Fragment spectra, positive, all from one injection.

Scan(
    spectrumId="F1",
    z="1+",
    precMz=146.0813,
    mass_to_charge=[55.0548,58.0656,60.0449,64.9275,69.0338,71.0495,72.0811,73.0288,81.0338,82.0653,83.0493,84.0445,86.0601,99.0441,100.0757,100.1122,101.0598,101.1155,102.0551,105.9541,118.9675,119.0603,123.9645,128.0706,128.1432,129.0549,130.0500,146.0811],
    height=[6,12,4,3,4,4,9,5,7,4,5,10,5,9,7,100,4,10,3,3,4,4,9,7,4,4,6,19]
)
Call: Best ion formula, uncertain: C6H12NO3+. Some main peaks are unassigned, so the spectrum may be mixed. Eluted at 3.5 min.

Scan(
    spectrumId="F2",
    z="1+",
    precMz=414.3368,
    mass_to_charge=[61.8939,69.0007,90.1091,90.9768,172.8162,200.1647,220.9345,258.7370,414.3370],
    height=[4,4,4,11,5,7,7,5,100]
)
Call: Best ion formula, uncertain: C27H44NO2+. This scan alone may not settle the call. Eluted at 3.5 min.

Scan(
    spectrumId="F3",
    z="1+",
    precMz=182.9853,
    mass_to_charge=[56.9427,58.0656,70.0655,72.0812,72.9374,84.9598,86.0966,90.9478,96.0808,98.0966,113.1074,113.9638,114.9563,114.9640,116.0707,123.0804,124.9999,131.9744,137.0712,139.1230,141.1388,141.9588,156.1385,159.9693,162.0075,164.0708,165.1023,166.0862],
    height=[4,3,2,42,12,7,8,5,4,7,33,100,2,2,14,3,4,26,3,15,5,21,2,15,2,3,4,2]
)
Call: Likely inorganic or metal-containing ion. Eluted at 3.5 min.

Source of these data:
Sample origin: Homo sapiens
MS platform: Q Exactive
Run details: material: human milk
Keywords: Human milk, Breastmilk
